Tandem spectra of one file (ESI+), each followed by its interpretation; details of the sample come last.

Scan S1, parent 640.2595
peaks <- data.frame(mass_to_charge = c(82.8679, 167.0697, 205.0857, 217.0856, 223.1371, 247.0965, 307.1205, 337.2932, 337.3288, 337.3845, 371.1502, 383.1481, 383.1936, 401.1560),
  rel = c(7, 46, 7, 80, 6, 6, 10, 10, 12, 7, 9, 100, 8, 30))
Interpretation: Likely formula C30H38O14 ([M+NH4]+, ion C30H42NO14+). Retention time: 4.7 min.
Candidates for C30H38O14 [M+NH4]+, with the chance of each: COc1cc(C2OCC3C(c4cc(OC)c(OC5OC(COC(C)=O)C(O)C(O)C5O)c(OC)c4)OCC23)cc(OC)c1O (0.17); not listed (0.83)
Annotated peaks: 167.0697 = C9H11O3+; 205.0857 = C12H13O3+; 217.0856 = C13H13O3+; 247.0965 = C14H15O4+; 307.1205 = C19H17NO3+•; 371.1502 = C21H23O6+; 383.1481 = C22H23O6+

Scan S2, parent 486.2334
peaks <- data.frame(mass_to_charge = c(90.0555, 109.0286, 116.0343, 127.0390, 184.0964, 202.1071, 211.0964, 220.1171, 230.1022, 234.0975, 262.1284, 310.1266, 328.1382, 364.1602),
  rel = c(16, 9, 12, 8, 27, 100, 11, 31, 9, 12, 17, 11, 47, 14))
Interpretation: Likely formula C23H35NO10 ([M+H]+, ion C23H36NO10+). Likely class: Saccharolipids. Retention time: 5.0 min.
Candidates for C23H35NO10 [M+H]+, with the chance of each: CC(C)(CO)C(O)C(=O)NCCC(=O)OCC1OC(OCCc2ccccc2)C(O)C(O)C1O (in silico) (0.11); not listed (0.89)
Annotated peaks: 90.0555 = C3H8NO2+; 109.0286 = C6H5O2+; 116.0343 = C4H6NO3+; 127.0390 = C6H7O3+; 184.0964 = C9H14NO3+; 202.1071 = C9H16NO4+; 211.0964 = C11H15O4+; 220.1171 = C9H18NO5+; 230.1022 = C10H16NO5+; 234.0975 = C9H16NO6+; 262.1284 = C11H20NO6+; 328.1382 = C15H22NO7+; 364.1602 = C15H26NO9+

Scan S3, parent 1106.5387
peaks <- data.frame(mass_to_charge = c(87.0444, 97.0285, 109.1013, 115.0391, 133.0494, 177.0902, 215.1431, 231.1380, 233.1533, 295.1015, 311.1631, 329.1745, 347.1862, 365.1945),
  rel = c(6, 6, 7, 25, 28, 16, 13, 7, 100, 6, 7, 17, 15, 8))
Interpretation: Tentative composition C52H84NO24+. Retention time: 5.1 min.
Annotated peaks: 87.0444 = C4H7O2+; 97.0285 = C5H5O2+; 109.1013 = C8H13+; 115.0391 = C5H7O3+; 133.0494 = C5H9O4+; 215.1431 = C15H19O+; 231.1380 = C15H19O2+; 233.1533 = C15H21O2+; 295.1015 = C11H19O9+; 311.1631 = C20H23O3+; 329.1745 = C20H25O4+; 347.1862 = C20H27O5+; 365.1945 = C20H29O6+

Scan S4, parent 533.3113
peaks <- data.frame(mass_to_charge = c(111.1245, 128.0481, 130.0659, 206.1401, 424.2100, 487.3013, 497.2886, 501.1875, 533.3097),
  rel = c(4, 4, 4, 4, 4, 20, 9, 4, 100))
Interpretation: Tentative composition C30H45O8+. Retention time: 5.1 min.

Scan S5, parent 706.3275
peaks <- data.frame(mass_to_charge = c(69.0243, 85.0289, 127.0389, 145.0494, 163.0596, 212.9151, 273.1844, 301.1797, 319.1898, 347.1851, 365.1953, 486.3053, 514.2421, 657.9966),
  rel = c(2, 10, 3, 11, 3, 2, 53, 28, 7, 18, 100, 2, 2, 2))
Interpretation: Likely formula C32H48O16 ([M+NH4]+, ion C32H52NO16+). Retention time: 5.1 min.
Annotated peaks: 85.0289 = C4H5O2+; 145.0494 = C6H9O4+; 273.1844 = C18H25O2+; 301.1797 = C19H25O3+; 319.1898 = C19H27O4+; 347.1851 = C20H27O5+; 365.1953 = C20H29O6+

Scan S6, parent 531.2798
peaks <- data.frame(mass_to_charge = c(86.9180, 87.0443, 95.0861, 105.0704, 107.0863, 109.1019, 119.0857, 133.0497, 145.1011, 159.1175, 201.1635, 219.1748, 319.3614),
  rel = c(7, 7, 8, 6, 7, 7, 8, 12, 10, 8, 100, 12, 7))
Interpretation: Tentative composition C26H43O11+. Retention time: 5.3 min.
Annotated peaks: 87.0443 = C4H7O2+; 95.0861 = C7H11+; 105.0704 = C8H9+; 107.0863 = C8H11+; 109.1019 = C8H13+; 119.0857 = C9H11+; 133.0497 = C5H9O4+; 145.1011 = C11H13+; 159.1175 = C12H15+; 201.1635 = C15H21+; 219.1748 = C15H23O+

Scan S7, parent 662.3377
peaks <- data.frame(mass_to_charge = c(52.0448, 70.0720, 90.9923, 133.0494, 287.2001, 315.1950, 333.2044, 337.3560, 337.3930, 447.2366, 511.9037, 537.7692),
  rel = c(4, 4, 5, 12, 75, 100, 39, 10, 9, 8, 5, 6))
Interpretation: Likely formula C31H48O14 ([M+NH4]+, ion C31H52NO14+). A better scan would help confirm this. Retention time: 5.3 min.
Annotated peaks: 133.0494 = C5H9O4+; 287.2001 = C19H27O2+; 315.1950 = C20H27O3+

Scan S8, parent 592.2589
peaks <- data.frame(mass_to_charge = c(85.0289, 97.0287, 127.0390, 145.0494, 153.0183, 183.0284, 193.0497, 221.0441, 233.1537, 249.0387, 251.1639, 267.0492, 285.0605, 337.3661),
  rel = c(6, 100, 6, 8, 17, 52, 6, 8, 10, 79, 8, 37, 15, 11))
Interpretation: Likely formula C26H38O14 ([M+NH4]+, ion C26H42NO14+). Retention time: 5.4 min.
Annotated peaks: 85.0289 = C4H5O2+; 97.0287 = C5H5O2+; 127.0390 = C6H7O3+; 145.0494 = C6H9O4+; 153.0183 = C7H5O4+; 183.0284 = C8H7O5+; 193.0497 = C10H9O4+; 221.0441 = C11H9O5+; 233.1537 = C15H21O2+; 249.0387 = C12H9O6+; 251.1639 = C15H23O3+; 267.0492 = C12H11O7+; 285.0605 = C12H13O8+

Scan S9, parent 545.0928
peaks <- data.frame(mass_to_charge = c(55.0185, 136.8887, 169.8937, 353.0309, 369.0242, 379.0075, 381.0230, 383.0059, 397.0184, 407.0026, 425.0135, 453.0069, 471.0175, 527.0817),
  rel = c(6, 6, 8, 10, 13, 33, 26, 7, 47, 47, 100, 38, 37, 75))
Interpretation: Tentative composition C25H21O14+. This ion alone may not settle the call. Retention time: 5.5 min.
Annotated peaks: 55.0185 = C3H3O+; 471.0175 = C21H11O13+ (loss of C4H10O); 527.0817 = C25H19O13+ (loss of H2O)

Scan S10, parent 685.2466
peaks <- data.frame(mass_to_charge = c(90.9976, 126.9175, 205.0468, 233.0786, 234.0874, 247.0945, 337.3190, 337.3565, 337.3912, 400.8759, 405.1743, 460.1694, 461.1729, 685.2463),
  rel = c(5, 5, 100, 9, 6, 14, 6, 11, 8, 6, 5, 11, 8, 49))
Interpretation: Likely formula C33H42O14 ([M+Na]+, ion C33H42NaO14+). Retention time: 5.5 min.
Annotated peaks: 205.0468 = C9H10NaO4+; 233.0786 = C11H14NaO4+; 247.0945 = C12H16NaO4+; 460.1694 = C22H29NaO9+•; 685.2463 = C33H42NaO14+ precursor

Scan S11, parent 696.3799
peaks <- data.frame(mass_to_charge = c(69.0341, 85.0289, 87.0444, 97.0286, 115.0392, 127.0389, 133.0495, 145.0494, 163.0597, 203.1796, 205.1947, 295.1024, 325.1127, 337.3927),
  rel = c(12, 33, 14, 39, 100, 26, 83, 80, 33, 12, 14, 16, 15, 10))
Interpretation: Likely formula C32H54O15 ([M+NH4]+, ion C32H58NO15+). Retention time: 6.0 min.
Annotated peaks: 69.0341 = C4H5O+; 85.0289 = C4H5O2+; 87.0444 = C4H7O2+; 97.0286 = C5H5O2+; 115.0392 = C5H7O3+; 127.0389 = C6H7O3+; 133.0495 = C5H9O4+; 145.0494 = C6H9O4+; 163.0597 = C6H11O5+; 203.1796 = C15H23+; 205.1947 = C15H25+; 295.1024 = C11H19O9+; 325.1127 = C12H21O10+

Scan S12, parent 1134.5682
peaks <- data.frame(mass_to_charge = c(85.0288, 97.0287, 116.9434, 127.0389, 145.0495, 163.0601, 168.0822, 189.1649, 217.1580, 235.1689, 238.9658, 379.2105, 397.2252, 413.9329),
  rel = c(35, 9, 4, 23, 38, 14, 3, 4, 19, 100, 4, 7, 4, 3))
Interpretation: Fragments with one fitting formula: 97.0287 C5H5O2+, 85.0288 C4H5O2+. Retention time: 6.3 min.

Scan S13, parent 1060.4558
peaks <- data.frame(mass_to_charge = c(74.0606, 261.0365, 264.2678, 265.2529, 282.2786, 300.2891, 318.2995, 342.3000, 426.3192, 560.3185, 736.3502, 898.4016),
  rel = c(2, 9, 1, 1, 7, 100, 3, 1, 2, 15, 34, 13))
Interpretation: Mass differences fit C6H10O5 to 898.4016, C12H20O10 to 736.3502. Retention time: 6.6 min.

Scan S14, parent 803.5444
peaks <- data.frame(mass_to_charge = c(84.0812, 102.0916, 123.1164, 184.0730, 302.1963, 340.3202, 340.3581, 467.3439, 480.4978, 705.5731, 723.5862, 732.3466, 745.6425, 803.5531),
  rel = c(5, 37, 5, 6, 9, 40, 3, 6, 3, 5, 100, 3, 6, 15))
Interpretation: Mass differences fit SO3 to 723.5862. Fragments with one fitting formula: 123.1164 C9H15+, 102.0916 C5H12NO+. Retention time: 7.5 min.

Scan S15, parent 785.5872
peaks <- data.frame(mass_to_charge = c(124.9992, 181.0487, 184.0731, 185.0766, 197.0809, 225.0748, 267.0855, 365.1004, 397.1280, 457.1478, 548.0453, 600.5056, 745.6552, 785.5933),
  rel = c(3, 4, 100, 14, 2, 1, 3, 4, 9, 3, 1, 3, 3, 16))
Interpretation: Probably PC 36:3, C44H82NO8P, as [M+H]+. The selected precursor is its M+1 isotope peak. Retention time: 7.5 min.

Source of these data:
Source: Medinilla magnifica
Instrument: Orbitrap Fusion
Setting: botanical garden, adult live plants
Material: stem
Dataset: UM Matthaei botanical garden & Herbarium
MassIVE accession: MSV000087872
